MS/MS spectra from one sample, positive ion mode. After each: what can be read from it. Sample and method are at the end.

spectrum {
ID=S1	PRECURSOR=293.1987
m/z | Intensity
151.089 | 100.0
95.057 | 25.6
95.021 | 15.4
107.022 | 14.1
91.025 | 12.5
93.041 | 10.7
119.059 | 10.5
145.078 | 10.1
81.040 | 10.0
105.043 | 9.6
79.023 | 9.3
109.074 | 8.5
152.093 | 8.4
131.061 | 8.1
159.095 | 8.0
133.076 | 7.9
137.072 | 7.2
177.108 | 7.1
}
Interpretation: Small ions: 133.076 C8H9N2+, 131.061 C8H7N2+. Observed at 265 s.

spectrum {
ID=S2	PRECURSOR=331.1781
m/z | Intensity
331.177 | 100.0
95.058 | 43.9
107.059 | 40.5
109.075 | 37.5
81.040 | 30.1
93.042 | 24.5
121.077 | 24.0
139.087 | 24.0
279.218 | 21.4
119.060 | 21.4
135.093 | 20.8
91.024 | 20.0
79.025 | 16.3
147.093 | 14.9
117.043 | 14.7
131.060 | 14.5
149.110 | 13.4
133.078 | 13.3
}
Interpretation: Small ions: 139.087 C7H11N2O+, 131.060 C8H7N2+, 119.060 C7H7N2+. Observed at 277 s.

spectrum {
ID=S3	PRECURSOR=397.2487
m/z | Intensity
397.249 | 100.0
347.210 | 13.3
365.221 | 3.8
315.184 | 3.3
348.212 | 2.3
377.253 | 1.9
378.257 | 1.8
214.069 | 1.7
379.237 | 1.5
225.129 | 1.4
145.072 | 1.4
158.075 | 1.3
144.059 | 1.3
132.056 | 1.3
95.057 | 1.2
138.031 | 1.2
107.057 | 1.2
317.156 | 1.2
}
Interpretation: Mass differences fit H2O to 379.237, CH4O to 365.221. Observed at 266 s.

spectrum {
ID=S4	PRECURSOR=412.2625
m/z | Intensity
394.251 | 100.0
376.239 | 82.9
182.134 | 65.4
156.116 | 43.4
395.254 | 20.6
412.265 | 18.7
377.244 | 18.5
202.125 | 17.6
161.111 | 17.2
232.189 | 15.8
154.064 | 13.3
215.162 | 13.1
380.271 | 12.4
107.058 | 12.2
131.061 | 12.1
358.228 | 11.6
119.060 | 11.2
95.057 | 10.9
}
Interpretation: Mass differences fit H2O to 394.251, 2 H2O to 376.239. Small ions: 119.060 C7H7N2+. Observed at 237 s.

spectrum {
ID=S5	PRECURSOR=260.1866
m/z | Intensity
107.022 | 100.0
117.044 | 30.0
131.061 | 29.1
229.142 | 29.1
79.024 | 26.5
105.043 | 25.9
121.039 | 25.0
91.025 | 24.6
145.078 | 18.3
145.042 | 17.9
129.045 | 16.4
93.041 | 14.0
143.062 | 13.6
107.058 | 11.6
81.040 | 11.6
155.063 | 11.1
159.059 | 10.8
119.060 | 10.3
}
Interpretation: Formula candidates: C13H26NO4+ (31% of fragment height). Small ions: 129.045 C8H5N2+, 119.060 C7H7N2+, 117.044 C7H5N2+. Observed at 247 s.

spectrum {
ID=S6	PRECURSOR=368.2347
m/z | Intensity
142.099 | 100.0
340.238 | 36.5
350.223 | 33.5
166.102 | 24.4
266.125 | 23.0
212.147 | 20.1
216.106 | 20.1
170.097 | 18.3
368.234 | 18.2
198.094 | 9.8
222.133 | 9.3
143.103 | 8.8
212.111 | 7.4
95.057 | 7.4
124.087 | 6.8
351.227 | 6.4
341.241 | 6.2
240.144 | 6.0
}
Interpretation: Formula candidates: C22H30N3O2+ (41% of fragment height). If right, neutral C22H29N3O2, [M+H]+. Under C22H30N3O2+: fragment formulas: 350.223 C22H28N3O+, 340.238 C21H30N3O+, 170.097 C12H12N+, 124.087 C6H10N3+. Mass differences fit H2O to 350.223, CO to 340.238. Observed at 261 s.

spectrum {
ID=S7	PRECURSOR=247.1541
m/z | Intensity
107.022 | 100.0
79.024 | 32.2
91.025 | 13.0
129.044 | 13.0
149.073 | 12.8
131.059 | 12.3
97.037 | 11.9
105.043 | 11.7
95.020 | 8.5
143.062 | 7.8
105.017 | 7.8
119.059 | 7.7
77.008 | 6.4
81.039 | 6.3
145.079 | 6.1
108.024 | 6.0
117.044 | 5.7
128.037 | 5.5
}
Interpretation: Small ions: 129.044 C8H5N2+, 117.044 C7H5N2+. Observed at 289 s.

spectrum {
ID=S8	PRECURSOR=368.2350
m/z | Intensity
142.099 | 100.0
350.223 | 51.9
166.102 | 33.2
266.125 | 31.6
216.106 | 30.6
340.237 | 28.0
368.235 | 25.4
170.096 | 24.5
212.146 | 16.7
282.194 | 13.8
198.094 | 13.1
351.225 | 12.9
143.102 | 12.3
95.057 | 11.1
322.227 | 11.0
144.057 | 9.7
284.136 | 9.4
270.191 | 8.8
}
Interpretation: Mass differences fit H2O to 350.223. Small ions: 170.096 C12H12N+. Observed at 259 s.

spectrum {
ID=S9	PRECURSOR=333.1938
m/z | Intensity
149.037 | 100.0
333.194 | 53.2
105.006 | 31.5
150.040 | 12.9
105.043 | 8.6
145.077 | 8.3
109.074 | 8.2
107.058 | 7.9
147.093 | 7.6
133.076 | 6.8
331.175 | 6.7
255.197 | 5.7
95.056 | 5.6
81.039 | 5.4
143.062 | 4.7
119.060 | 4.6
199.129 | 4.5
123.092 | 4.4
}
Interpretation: Ion formula probably C17H25N4O3+. A better scan would help confirm this. Some main peaks are unassigned, so the spectrum may be mixed. Observed at 282 s.

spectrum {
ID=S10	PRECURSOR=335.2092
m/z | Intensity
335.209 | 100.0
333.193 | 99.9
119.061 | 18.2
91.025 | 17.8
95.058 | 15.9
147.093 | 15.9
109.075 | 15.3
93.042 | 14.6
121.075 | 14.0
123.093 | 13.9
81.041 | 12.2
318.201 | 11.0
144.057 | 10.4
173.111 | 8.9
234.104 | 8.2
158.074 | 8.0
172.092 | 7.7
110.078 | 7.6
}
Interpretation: Small ions: 121.075 C7H9N2+, 119.061 C7H7N2+. Observed at 281 s.

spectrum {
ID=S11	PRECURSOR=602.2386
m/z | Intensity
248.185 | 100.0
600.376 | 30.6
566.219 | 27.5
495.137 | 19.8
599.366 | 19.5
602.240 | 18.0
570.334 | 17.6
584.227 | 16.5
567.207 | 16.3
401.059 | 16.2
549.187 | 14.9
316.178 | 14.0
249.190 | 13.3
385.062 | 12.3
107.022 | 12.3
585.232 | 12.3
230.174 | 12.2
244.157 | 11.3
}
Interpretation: Mass differences fit H2O to 584.227. Observed at 255 s.

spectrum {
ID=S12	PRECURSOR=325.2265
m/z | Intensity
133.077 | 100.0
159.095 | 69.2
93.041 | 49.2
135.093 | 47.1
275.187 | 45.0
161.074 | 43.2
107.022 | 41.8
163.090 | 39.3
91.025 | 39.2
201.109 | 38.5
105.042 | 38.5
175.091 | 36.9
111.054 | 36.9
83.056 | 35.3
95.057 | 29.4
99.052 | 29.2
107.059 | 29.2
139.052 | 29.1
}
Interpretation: Not annotated. Observed at 295 s.

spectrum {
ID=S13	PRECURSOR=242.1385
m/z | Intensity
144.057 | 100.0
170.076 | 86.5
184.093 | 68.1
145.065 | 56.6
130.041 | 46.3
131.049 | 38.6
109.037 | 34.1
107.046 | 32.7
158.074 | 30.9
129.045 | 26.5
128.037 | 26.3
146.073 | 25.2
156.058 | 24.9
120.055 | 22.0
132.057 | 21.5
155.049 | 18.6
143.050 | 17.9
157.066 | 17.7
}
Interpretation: Small ions: 129.045 C8H5N2+, 120.055 C6H6N3+. Observed at 251 s.

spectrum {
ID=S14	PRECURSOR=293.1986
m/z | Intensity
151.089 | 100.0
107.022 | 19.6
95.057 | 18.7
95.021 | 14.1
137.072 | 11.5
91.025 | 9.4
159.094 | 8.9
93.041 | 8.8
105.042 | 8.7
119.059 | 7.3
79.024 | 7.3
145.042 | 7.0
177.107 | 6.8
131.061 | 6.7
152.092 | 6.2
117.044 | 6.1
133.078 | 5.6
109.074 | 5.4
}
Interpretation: Small ions: 131.061 C8H7N2+, 117.044 C7H5N2+. Observed at 267 s.

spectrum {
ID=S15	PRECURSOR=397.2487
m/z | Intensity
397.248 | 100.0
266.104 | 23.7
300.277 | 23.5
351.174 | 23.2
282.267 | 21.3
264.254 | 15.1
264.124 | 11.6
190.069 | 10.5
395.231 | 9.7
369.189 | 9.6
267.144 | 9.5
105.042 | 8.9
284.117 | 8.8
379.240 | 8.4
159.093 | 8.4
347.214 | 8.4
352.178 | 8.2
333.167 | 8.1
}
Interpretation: Unassigned. Observed at 271 s.

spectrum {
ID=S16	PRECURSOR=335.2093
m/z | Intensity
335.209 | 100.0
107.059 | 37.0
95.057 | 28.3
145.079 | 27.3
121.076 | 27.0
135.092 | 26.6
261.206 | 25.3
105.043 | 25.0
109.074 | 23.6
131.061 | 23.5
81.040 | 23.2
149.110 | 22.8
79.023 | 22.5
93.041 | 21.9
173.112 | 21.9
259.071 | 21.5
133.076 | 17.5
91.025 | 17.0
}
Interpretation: Small ions: 135.092 C8H11N2+, 133.076 C8H9N2+, 121.076 C7H9N2+. Observed at 276 s.

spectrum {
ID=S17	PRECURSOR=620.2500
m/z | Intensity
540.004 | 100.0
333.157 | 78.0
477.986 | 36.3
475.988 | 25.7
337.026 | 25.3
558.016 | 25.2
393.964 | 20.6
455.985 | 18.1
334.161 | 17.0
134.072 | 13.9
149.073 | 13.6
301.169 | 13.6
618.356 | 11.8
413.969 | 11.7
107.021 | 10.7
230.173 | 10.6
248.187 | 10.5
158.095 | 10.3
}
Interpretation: No annotation. Observed at 241 s.

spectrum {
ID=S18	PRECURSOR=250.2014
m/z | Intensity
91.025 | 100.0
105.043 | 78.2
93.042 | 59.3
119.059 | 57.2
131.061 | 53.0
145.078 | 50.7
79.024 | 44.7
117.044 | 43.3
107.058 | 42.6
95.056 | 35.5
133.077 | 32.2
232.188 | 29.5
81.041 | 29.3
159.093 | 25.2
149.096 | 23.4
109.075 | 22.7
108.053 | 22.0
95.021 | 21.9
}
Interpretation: No confident match or formula. Observed at 248 s.

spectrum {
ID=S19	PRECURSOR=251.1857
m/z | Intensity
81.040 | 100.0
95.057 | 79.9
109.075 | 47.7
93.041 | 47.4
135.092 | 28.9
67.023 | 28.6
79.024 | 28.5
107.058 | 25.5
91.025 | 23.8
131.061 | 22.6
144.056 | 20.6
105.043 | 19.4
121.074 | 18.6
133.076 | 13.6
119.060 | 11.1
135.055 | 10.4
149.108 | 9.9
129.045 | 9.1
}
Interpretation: Small ions: 133.076 C8H9N2+, 119.060 C7H7N2+. Observed at 277 s.

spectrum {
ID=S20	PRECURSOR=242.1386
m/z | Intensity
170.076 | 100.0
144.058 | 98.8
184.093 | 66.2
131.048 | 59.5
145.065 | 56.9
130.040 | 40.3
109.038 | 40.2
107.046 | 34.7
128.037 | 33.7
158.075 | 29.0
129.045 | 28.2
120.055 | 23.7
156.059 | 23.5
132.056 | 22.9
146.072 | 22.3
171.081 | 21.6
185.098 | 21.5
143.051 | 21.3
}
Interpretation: Unknown. Observed at 259 s.

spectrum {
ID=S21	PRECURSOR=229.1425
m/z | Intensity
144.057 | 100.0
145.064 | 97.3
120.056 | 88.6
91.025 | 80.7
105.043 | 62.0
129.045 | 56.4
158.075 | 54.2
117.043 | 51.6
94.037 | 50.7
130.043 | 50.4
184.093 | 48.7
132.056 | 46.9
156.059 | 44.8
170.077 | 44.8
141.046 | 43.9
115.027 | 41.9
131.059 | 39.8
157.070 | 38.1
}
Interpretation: No confident match or formula. Observed at 250 s.

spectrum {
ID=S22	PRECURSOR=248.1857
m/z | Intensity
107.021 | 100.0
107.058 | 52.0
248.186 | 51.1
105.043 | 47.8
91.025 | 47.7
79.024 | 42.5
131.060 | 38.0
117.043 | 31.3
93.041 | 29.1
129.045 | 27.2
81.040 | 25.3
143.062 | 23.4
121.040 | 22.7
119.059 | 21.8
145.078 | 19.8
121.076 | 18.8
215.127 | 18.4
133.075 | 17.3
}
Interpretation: Small ions: 131.060 C8H7N2+, 121.076 C7H9N2+. Observed at 232 s.

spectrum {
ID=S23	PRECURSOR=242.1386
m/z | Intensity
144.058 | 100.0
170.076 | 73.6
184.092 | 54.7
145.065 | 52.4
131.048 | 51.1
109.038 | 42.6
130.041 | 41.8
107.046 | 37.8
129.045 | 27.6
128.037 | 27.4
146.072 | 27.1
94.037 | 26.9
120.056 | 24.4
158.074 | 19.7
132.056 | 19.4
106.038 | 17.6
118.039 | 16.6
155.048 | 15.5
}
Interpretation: Small ions: 129.045 C8H5N2+, 120.056 C6H6N3+. Observed at 252 s.

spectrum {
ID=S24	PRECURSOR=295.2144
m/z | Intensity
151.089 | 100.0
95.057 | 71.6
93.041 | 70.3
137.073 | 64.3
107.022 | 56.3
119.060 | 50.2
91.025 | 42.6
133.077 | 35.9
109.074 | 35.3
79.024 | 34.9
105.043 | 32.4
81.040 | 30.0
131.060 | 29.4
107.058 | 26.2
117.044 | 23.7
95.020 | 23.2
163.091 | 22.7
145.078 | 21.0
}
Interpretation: Small ions: 131.060 C8H7N2+, 119.060 C7H7N2+, 117.044 C7H5N2+. Observed at 264 s.

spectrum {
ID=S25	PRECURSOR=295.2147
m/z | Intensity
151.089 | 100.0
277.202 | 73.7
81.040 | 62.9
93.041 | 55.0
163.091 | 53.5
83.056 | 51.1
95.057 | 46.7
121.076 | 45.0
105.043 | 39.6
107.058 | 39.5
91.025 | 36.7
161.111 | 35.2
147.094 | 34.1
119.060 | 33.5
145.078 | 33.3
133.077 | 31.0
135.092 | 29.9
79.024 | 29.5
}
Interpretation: Small ions: 135.092 C8H11N2+, 121.076 C7H9N2+, 119.060 C7H7N2+. Observed at 271 s.

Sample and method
Species: Chalciporus piperatus
Instrument: impact HD
Setting: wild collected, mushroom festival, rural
Extract: methanol
Material: mushroom fruiting body tissue
Project: Mount Pisgah Mushrooms 2019 Samples
Keywords: Mushrooms, Mount Pisgah
